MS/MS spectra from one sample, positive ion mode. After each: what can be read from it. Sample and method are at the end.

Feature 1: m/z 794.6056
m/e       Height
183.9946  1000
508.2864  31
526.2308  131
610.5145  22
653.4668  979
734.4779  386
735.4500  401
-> Tentative composition C46H85NO7P+. A better scan would help confirm this. Much of the strong signal is not assigned to this ion. RT 1299 s.

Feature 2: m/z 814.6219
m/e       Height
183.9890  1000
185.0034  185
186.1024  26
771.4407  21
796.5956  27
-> Tentative composition C46H87NO8P+. What was isolated is the M+2 isotope of that ion. RT 1301 s.

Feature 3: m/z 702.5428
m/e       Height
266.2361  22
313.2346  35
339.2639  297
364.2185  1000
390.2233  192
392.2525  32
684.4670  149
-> Ion formula C39H77NO7P+; adduct and structure open. Class: Glycerophospholipids. A better scan would help confirm this. RT 1306 s.

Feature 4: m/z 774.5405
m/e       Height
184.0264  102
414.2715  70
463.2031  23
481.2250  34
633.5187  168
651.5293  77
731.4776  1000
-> Tentative composition C43H78NNaO7P+. A better scan would help confirm this. Much of the strong signal is not assigned to this ion. RT 1313 s.

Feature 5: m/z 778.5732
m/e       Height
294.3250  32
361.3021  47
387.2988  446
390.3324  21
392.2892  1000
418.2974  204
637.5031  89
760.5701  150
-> Ion formula C45H81NO7P+; adduct and structure open. RT 1314 s.

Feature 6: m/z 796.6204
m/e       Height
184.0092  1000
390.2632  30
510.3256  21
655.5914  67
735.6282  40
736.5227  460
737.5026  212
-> Tentative composition C46H87NO7P+. A better scan would help confirm this. Much of the strong signal is not assigned to this ion. RT 1319 s.

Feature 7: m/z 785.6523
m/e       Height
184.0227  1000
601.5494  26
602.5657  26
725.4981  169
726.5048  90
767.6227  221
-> Tentative composition C45H90N2O6P+. RT 1321 s.

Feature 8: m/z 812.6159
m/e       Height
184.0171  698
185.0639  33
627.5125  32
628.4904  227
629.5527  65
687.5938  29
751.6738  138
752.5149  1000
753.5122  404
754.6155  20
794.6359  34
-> Ion formula C46H87NO8P+; adduct and structure open. A better scan would help confirm this. Much of the strong signal is not assigned to this ion. RT 1321 s.

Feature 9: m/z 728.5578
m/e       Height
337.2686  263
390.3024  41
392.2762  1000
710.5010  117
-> Tentative composition C41H79NO7P+. RT 1325 s.

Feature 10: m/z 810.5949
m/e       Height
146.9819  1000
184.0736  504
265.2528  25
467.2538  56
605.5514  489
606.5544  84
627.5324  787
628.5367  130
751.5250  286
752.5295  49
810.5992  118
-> Tentative composition C44H86NNaO8P+. A better scan would help confirm this. RT 1325 s.
Peaks:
- 146.9819 C2H5NaO4P+
- 467.2538 C23H41NaO6P+
- 605.5514 C39H73O4+
- 751.5250 C41H77NaO8P+ (C3H9N lost)
- 810.5992 precursor

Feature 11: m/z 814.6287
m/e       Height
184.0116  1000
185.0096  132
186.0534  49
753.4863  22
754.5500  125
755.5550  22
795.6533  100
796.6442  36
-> Tentative composition C46H89NO8P+. A better scan would help confirm this. RT 1329 s.

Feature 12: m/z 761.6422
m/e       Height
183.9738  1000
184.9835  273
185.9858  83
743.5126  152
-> Tentative composition C43H88N2O6P+. What was isolated is the M+2 isotope of that ion. RT 1333 s.

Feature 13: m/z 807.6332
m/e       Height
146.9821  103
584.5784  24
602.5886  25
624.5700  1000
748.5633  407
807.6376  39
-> Tentatively the lipid SM 40:2;O2 (C45H89N2O6P, [M+Na]+). RT 1339 s.
Peaks:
- 146.9821 C2H5NaO4P+
- 748.5633 C42H80NNaO6P+ (C3H9N lost)
- 807.6376 precursor

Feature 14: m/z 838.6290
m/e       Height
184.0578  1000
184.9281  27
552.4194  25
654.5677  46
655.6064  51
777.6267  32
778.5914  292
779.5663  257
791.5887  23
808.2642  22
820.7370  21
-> Tentative composition C48H89NO8P+. A better scan would help confirm this. RT 1340 s.

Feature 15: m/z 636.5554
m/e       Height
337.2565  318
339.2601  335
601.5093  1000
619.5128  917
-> Ion formula C39H74NO5+; adduct and structure open. A better scan would help confirm this. RT 1346 s.

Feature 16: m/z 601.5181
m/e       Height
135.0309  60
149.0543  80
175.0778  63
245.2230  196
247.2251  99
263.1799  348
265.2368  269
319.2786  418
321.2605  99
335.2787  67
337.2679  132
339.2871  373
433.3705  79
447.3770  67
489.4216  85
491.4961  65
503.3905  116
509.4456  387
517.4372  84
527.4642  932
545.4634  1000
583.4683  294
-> Tentative composition C39H69O4+. Much of the strong signal is not assigned to this ion. RT 1348 s.

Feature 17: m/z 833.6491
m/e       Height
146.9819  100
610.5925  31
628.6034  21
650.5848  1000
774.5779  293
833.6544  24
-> Likely the lipid SM 42:3;O2 (C47H91N2O6P, [M+Na]+). RT 1348 s.
Peaks:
- 146.9819 C2H5NaO4P+
- 774.5779 C44H82NNaO6P+ (C3H9N lost)
- 833.6544 precursor

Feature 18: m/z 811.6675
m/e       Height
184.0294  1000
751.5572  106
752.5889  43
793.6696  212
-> Likely the lipid SM 42:3;O2 (C47H91N2O6P, [M+H]+). A better scan would help confirm this. RT 1349 s.
Peaks:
- 184.0294 C8H9O3P+•

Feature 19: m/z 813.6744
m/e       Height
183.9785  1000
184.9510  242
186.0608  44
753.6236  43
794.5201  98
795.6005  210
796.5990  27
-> Tentatively the lipid SM 42:3;O2 (C47H91N2O6P, [M+H]+). What was isolated is the M+2 isotope of that ion. RT 1350 s.

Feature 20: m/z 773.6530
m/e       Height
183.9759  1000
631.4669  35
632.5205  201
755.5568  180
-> Tentative composition C44H90N2O6P+. A better scan would help confirm this. RT 1352 s.

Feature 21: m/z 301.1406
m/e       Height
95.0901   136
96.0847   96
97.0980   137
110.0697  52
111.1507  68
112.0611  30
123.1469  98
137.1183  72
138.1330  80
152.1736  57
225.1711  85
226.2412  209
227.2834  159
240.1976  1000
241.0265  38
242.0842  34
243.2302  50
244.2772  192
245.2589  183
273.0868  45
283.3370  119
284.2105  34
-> Tentative composition C16H22NaO4+. A better scan would help confirm this. Much of the strong signal is not assigned to this ion. RT 1357 s.

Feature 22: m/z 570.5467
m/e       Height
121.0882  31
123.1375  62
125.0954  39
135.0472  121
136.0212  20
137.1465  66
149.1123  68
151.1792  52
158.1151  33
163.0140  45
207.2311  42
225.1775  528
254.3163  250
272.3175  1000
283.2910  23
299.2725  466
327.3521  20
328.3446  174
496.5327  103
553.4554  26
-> Tentative composition C35H72NO4+. A better scan would help confirm this. Much of the strong signal is not assigned to this ion. RT 1359 s.

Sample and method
Sample origin: Homo sapiens
MS platform: LTQ Velos ETD
Clinical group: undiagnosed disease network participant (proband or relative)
Material: blood plasma
Method: LC-MS/MS lipidomics positive mode
Dataset: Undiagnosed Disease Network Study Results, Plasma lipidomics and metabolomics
